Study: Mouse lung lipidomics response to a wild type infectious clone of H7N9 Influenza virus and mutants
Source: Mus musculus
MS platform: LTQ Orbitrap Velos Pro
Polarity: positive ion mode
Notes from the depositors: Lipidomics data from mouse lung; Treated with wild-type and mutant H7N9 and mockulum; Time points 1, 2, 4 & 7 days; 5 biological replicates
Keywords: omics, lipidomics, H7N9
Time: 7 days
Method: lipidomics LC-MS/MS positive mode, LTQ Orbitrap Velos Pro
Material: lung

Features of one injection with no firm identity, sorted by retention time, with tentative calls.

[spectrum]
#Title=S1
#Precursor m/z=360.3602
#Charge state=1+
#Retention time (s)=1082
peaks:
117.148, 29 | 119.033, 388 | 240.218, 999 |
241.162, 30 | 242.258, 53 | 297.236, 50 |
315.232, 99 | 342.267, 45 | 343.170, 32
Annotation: The ion is C25H46N+. This scan alone may not settle the call. Some main peaks are unassigned, so the spectrum may be mixed.

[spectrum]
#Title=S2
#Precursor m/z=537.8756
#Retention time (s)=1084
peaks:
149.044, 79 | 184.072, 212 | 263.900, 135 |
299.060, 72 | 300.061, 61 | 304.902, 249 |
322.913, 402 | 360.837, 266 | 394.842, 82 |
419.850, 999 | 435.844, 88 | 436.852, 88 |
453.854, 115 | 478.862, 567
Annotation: Reads as inorganic or metal-containing ion.

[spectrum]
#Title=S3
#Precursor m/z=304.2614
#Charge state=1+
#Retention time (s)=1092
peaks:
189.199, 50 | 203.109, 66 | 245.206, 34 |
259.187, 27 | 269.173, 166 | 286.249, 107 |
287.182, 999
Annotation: The ion is C20H34NO+. This scan alone may not settle the call. Some main peaks are unassigned, so the spectrum may be mixed.

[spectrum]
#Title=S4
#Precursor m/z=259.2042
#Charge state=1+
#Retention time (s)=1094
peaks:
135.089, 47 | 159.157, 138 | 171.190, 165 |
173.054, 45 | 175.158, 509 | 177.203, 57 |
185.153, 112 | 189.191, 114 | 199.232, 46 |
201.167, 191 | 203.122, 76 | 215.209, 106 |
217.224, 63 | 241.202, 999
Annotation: The ion is C18H27O+. This scan alone may not settle the call. Some main peaks are unassigned, so the spectrum may be mixed.

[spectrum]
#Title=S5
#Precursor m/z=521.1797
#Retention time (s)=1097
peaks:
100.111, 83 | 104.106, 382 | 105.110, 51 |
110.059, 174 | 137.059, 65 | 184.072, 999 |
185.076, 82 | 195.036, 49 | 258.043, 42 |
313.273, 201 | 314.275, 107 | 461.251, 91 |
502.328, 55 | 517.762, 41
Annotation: Fragments with one fitting formula: 110.059 C6H8NO+, 104.106 C5H14NO+, 100.111 C6H14N+. Formula: undetermined. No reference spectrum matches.

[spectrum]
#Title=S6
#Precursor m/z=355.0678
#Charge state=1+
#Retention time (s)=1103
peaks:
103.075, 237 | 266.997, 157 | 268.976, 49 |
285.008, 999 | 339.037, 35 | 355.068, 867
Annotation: Reads as siloxane background ion.

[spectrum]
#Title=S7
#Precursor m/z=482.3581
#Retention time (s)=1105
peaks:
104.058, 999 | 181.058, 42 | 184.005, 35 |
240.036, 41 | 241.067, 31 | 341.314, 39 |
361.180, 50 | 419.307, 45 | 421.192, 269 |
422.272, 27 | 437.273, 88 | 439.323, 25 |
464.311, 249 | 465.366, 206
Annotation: The ion is C24H53NO6P+. This scan alone may not settle the call. Some main peaks are unassigned, so the spectrum may be mixed.

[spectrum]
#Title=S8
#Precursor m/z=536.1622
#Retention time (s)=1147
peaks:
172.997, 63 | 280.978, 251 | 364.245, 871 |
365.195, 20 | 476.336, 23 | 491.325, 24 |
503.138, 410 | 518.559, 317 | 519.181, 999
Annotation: Reads as siloxane background ion. This scan alone may not settle the call.

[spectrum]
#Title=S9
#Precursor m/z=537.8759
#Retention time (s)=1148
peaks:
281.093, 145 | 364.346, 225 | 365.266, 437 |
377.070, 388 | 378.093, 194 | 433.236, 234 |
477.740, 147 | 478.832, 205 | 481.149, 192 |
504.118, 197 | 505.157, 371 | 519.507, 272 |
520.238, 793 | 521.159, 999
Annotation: Reads as inorganic or metal-containing ion. This scan alone may not settle the call.

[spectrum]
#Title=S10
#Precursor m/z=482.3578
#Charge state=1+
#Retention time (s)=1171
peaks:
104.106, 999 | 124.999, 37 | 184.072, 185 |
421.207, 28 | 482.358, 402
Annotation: Probably LPC O-16:0, C24H52NO6P, as [M+H]+.
Peak assignments: 482.358 C24H53NO6P+ precursor | 184.072 C5H15NO4P+ | 104.106 C5H14NO+

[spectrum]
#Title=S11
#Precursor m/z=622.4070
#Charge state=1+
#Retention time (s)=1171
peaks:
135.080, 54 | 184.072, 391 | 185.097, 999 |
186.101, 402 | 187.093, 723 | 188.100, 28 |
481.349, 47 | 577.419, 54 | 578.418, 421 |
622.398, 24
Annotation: Mass differences fit CO2 to 578.418. Fragments with one fitting formula: 135.080 C9H11O+. Formula: undetermined. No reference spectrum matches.

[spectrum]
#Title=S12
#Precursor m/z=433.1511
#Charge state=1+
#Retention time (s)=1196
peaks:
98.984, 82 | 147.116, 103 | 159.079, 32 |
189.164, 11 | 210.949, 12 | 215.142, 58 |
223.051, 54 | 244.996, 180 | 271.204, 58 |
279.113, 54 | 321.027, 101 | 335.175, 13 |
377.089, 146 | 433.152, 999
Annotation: Mass differences fit C4H8 to 377.089. Fragments with one fitting formula: 147.116 C11H15+. Ranked ion formulas (unconfirmed): C24H27NaO4P+, score 0.14. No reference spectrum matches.

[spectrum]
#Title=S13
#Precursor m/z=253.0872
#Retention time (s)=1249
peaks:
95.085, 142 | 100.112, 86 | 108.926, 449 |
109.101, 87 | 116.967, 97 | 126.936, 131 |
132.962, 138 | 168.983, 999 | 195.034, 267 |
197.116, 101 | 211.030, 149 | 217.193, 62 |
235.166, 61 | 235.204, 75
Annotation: Fragments with one fitting formula: 109.101 C8H13+, 95.085 C7H11+. Formula: undetermined. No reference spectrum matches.

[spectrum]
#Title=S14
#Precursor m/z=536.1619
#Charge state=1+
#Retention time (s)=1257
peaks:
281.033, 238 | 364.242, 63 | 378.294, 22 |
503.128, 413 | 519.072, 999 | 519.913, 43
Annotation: Reads as siloxane background ion. This scan alone may not settle the call.

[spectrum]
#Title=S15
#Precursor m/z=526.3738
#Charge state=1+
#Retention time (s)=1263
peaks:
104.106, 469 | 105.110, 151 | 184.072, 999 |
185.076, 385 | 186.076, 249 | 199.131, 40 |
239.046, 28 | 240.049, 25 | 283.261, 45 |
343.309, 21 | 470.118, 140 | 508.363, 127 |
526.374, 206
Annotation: The ion is C26H55NO7P+. Class: Glycerophospholipids. What was isolated is the M+2 isotope of that ion.

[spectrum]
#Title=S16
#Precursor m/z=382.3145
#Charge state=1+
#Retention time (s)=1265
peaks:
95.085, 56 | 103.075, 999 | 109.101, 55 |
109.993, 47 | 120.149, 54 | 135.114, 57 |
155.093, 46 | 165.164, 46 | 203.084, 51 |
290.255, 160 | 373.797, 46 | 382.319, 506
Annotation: Fragments with one fitting formula: 109.101 C8H13+, 103.075 C5H11O2+, 95.085 C7H11+. Formula: undetermined. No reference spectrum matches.

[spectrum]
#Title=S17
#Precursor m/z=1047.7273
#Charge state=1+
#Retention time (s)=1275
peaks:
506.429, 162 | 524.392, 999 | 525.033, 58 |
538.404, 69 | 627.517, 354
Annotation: The ion is C52H109N2O14P2+. This scan alone may not settle the call. Some main peaks are unassigned, so the spectrum may be mixed.

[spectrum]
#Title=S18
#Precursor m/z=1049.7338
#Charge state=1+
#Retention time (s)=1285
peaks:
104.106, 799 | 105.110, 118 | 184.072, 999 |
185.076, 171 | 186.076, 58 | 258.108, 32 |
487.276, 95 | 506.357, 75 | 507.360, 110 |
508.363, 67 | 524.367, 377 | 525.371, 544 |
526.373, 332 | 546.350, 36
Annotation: Best ion formula, uncertain: C52H109N2O14P2+. What was isolated is the M+2 isotope of that ion.

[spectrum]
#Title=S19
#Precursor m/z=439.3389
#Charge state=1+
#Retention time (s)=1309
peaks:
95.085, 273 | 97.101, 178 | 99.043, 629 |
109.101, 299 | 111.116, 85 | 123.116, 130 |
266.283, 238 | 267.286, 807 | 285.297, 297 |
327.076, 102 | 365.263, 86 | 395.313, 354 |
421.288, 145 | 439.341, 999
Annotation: Fragments with one fitting formula: 123.116 C9H15+, 111.116 C8H15+, 109.101 C8H13+, 99.043 C5H7O2+, 97.101 C7H13+, 95.085 C7H11+. Formula: undetermined. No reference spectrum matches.

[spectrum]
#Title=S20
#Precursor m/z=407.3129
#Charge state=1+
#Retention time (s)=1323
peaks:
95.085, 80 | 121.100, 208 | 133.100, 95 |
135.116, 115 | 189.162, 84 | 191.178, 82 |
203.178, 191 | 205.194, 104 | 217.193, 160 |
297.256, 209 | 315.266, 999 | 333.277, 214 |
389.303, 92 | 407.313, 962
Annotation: Ion C25H43O4+, likely [M+H]+ of C25H42O4; structure open.
Peak assignments: 407.313 C25H43O4+ precursor | 389.303 C25H41O3+ loss of H2O | 333.277 C22H37O2+ loss of C3H6O2 | 315.266 C22H35O+ loss of C3H8O3 | 297.256 C22H33+ loss of C3H10O4 | 217.193 C16H25+ loss of C9H18O4 | 205.194 C15H25+ | 203.178 C15H23+ | 191.178 C14H23+ | 189.162 C14H21+ | 135.116 C10H15+ | 133.100 C10H13+ | 121.100 C9H13+ | 95.085 C7H11+

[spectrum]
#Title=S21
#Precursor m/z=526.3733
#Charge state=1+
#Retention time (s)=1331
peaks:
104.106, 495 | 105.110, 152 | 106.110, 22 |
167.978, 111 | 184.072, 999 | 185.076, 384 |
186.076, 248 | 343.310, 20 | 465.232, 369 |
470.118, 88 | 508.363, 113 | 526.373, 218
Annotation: The ion is C26H55NO7P+. Class: Glycerophospholipids. What was isolated is the M+2 isotope of that ion.

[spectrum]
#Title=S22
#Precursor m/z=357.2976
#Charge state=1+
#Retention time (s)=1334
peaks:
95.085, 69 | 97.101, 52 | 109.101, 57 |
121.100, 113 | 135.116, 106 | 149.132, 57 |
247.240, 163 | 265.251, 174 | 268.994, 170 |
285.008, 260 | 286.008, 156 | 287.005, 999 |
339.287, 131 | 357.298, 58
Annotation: The ion is C21H41O4+.

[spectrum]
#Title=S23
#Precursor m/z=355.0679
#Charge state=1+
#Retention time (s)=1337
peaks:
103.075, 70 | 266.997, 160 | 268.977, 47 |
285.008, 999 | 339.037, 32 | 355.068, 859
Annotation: Reads as siloxane background ion.

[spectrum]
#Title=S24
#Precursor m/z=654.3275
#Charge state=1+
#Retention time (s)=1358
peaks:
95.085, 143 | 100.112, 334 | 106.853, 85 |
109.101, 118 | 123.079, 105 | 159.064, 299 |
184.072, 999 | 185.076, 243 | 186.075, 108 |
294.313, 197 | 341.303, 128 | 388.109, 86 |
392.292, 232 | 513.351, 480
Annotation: Fragments with one fitting formula: 109.101 C8H13+, 100.112 C6H14N+, 95.085 C7H11+. Formula: undetermined. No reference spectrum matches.

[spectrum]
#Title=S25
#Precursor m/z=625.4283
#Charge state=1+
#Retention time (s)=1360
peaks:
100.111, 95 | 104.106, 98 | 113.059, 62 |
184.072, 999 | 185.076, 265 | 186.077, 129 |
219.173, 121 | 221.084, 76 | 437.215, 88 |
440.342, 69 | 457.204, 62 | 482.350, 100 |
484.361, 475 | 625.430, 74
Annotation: Tentatively the lipid SM 29:5;O2 (C34H61N2O6P, [M+H]+).
Peak assignments: 625.430 C34H62N2O6P+ precursor | 482.350 C28H51O4P+• | 219.173 C15H23O+ | 184.072 C5H15NO4P+ | 113.059 C6H9O2+ | 104.106 C5H14NO+ | 100.111 C6H14N+

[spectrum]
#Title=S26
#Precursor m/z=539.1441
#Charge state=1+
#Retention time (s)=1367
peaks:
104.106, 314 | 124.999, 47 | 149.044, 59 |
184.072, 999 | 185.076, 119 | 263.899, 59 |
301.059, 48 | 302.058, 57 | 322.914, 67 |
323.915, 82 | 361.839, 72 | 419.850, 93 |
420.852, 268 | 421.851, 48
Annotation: Fragments with one fitting formula: 149.044 C5H9O5+, 104.106 C5H14NO+. Formula: undetermined. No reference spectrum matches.

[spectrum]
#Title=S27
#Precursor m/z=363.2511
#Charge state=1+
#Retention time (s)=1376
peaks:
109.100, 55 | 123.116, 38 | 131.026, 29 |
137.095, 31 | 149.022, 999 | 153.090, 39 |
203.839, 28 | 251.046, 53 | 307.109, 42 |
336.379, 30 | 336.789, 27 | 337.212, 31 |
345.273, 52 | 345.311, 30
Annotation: Ion C22H35O4+, likely [M+H]+ of C22H34O4; structure open. This scan alone may not settle the call.
Peak assignments: 149.022 C8H5O3+ | 109.100 C8H13+

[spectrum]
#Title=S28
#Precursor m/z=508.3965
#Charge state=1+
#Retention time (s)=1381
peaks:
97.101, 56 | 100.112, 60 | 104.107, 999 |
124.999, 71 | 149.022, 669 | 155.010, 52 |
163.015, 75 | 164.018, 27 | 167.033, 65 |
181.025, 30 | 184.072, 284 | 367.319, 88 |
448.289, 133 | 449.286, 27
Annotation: Best ion formula, uncertain: C30H54NO5+. This scan alone may not settle the call.
Peak assignments: 367.319 C23H43O3+ loss of C7H11NO2 | 184.072 C9H12O4+• | 167.033 C8H7O4+ | 149.022 C8H5O3+ | 104.107 C5H14NO+ | 100.112 C6H14N+ | 97.101 C7H13+

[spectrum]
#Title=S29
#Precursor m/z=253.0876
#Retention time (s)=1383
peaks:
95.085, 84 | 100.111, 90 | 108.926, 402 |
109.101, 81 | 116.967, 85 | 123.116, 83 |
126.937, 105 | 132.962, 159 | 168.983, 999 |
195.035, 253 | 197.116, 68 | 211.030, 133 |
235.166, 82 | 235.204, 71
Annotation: Fragments with one fitting formula: 123.116 C9H15+, 109.101 C8H13+, 95.085 C7H11+. Formula: undetermined. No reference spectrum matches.
